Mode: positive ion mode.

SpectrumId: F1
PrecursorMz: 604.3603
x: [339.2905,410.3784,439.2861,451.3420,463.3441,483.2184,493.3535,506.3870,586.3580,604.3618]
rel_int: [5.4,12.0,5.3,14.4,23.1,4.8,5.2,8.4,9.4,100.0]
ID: Neutral losses: C2H8NO4P to 463.3441. Candidate ion formulas, none certain: C30H55NO9P+, score 0.14. tR 126 s.

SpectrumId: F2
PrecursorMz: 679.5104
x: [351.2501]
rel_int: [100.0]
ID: Likely the lipid MG 16:1 (C19H36O4, [2M+Na]+). This ion alone may not settle the call. tR 136 s.
Peak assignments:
  351.2501 C19H36NaO4+

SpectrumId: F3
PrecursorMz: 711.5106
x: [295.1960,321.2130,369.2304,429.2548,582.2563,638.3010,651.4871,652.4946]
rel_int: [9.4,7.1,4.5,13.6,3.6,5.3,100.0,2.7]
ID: Candidate ion formulas, none certain: C37H77O8P2+, score 0.17. tR 162 s.

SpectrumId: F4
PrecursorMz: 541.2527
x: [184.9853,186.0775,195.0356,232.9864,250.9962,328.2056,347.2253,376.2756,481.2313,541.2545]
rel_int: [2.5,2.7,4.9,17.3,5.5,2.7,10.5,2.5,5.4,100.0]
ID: Neutral losses: C2H4O2 to 481.2313. tR 169 s.

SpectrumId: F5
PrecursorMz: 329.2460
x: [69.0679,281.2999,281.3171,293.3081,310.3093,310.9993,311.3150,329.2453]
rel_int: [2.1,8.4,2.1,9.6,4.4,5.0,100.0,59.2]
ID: Ion formula C20H34NaO2+; adduct and structure open. This ion alone may not settle the call. Some main peaks are unassigned, so the spectrum may be mixed. tR 176 s.

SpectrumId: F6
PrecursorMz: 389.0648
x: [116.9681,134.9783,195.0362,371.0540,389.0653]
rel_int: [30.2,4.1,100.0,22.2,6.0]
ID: The ion at 195.0362 would be the monomer if this is a proton-bound dimer. Neutral losses: H2O to 371.0540. tR 179 s.

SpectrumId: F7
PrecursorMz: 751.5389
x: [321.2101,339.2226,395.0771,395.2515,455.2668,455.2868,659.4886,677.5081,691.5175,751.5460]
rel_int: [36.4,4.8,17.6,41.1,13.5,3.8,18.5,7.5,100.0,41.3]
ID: Neutral losses: C2H4O2 to 691.5175. Candidate ion formulas, none certain: C42H76N2O7P+, score 0.09. tR 182 s.

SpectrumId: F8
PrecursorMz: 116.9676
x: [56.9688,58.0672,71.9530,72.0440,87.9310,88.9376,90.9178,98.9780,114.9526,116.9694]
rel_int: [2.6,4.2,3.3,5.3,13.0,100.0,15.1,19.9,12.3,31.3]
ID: Likely inorganic or metal-containing ion. tR 183 s.

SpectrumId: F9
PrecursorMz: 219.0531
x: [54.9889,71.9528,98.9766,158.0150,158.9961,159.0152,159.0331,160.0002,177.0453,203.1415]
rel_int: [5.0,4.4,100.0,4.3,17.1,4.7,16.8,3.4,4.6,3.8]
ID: Likely metal adduct ion. tR 183 s.

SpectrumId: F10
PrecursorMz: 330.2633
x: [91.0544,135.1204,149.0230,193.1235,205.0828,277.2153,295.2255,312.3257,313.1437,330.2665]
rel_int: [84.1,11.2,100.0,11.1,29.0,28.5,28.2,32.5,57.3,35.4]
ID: Best ion formula, uncertain: C18H36NO4+. tR 183 s.

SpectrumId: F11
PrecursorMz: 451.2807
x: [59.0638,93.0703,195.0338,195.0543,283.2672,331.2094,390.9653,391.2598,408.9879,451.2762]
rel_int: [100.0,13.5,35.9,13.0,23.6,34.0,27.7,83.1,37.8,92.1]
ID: Neutral losses: C2H4O2 to 391.2598. By mass alone: 93.0703 C7H9+. tR 184 s.

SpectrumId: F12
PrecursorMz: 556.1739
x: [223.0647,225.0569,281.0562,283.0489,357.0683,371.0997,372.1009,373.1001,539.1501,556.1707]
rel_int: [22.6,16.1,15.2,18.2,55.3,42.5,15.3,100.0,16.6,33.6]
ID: Neutral losses: NH3 to 539.1501. Candidate ion formulas, none certain: C27H30N3O8S+, score 0.14. tR 185 s.

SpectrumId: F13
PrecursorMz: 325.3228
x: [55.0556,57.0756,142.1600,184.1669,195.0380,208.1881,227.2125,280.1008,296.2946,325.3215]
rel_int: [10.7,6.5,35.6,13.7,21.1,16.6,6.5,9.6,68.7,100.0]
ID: By mass alone: 142.1600 C9H20N+. tR 186 s.

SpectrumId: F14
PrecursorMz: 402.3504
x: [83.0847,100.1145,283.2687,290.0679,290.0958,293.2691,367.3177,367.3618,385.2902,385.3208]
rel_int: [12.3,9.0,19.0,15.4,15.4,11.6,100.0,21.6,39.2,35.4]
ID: By mass alone: 83.0847 C6H11+. tR 186 s.

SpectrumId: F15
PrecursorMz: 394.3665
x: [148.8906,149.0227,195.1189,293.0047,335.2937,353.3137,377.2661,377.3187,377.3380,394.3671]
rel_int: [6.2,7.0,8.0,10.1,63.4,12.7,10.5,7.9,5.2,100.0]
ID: Neutral losses: C3H9N to 335.2937. Candidate ion formulas, none certain: C25H48NO2+, score 0.14. tR 194 s.

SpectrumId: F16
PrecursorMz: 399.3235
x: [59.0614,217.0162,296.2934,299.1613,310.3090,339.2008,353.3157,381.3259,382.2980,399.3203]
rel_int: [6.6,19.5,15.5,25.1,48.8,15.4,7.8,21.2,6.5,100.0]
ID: Neutral losses: NH3 to 382.2980. By mass alone: 59.0614 C2H7N2+. tR 196 s.

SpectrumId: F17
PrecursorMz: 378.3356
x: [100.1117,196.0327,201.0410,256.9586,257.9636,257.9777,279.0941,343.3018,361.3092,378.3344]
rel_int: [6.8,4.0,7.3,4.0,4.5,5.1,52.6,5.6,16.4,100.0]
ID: Neutral losses: NH3 to 361.3092. By mass alone: 100.1117 C6H14N+. tR 214 s.

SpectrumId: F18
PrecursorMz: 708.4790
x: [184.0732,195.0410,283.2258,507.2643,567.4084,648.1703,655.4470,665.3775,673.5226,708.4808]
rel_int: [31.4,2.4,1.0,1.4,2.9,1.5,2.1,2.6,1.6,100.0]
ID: Best ion formula, uncertain: C36H71NO10P+. tR 216 s.
Peak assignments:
  184.0732 C5H15NO4P+
  195.0410 C6H12O5P+
  708.4808 C36H71NO10P+ (precursor)

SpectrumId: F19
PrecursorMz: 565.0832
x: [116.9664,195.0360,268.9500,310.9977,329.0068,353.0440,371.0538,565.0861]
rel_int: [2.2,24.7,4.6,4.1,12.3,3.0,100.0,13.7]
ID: Candidate ion formulas, none certain: C16H27N2O16P2+, score 0.12. tR 223 s.

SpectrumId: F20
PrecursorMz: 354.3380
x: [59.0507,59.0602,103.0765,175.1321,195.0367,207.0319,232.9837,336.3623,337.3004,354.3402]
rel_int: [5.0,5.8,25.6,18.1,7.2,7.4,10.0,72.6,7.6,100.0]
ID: By mass alone: 103.0765 C5H11O2+, 59.0602 C2H7N2+. tR 224 s.

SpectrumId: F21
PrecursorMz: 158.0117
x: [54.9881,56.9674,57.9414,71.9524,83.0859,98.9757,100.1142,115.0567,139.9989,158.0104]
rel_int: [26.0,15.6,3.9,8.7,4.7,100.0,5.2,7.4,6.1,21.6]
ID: Likely inorganic or metal-containing ion. tR 227 s.

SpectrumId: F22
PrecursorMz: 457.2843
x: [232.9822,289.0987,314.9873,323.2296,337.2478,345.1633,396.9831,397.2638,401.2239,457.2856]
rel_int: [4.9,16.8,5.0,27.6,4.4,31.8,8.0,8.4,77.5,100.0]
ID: Neutral losses: C4H8 to 401.2239, C2H4O2 to 397.2638. tR 228 s.

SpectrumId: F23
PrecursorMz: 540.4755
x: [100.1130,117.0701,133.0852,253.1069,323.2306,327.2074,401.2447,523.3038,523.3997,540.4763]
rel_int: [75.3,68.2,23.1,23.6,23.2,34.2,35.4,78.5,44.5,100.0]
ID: By mass alone: 117.0701 C9H9+, 100.1130 C6H14N+. tR 230 s.

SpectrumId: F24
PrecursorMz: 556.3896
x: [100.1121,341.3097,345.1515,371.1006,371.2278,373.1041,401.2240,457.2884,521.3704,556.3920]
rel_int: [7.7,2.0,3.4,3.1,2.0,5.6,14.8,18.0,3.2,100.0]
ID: Best ion formula, uncertain: C34H55NO3P+. tR 230 s.
Candidates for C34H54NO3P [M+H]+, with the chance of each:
  CC(C)(C)c1cc(C(C)(C)C)c2op(OCCCCCCN)oc3c(C(C)(C)C)cc(C(C)(C)C)cc3c2c1 41%
  CC(C)(C)NCCOp1oc2c(C(C)(C)C)cc(C(C)(C)C)cc2c2cc(C(C)(C)C)cc(C(C)(C)C)c2o1 13%
  not listed 46%
Peak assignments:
  100.1121 C6H14N+
  341.3097 C24H39N+•
  401.2240 C24H34O3P+ (C10H21N lost)
  457.2884 C28H42O3P+ (C6H13N lost)
  556.3920 C34H55NO3P+ (precursor)

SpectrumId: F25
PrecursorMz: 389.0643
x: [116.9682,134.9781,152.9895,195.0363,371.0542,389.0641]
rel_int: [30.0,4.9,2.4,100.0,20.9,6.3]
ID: The ion at 195.0363 would be the monomer if this is a proton-bound dimer. Neutral losses: H2O to 371.0542. tR 232 s.

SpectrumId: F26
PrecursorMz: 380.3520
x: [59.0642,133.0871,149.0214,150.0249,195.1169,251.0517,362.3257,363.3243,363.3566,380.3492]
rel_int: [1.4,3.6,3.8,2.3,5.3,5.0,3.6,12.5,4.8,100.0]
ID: Neutral losses: NH3 to 363.3243. By mass alone: 133.0871 C6H13O3+. Commonly read as 133.0871 (polyethylene glycol unit), though other structures fit. tR 245 s.

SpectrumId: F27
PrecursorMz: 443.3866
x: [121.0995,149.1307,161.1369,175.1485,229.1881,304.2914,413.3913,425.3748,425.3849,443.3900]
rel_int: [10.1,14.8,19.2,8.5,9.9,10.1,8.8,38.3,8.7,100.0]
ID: Ion formula C30H51O2+; adduct and structure open. tR 245 s.

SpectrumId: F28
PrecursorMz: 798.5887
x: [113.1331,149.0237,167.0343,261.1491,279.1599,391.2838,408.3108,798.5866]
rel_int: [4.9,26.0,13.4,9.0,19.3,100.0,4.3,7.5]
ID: C48H80NO8+; most likely C24H38O4 as [2M+NH4]+. No structure assigned. This ion alone may not settle the call. tR 246 s.
Peak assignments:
  113.1331 C8H17+
  149.0237 C8H5O3+
  167.0343 C8H7O4+
  261.1491 C16H21O3+
  279.1599 C16H23O4+
  391.2838 C24H39O4+
  408.3108 C24H42NO4+
  798.5866 C48H80NO8+ (precursor)

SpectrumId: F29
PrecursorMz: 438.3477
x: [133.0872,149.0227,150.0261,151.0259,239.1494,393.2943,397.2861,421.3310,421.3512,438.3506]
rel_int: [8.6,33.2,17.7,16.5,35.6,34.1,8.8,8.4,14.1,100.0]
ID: Best ion formula, uncertain: C26H46NO4+. What was isolated is the M+2 isotope of that ion. tR 249 s.

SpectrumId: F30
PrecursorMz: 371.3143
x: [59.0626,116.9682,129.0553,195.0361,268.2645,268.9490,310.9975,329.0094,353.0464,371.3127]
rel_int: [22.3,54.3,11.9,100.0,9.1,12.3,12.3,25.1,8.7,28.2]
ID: Best ion formula, uncertain: C22H43O4+. This spectrum alone may not be enough to confirm it. Some main peaks are unassigned, so the spectrum may be mixed. tR 258 s.

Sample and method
Species: Homo sapiens
Run details: strain: HepG2; material: cultured liver cells; method: positive mode QTOF
Dataset: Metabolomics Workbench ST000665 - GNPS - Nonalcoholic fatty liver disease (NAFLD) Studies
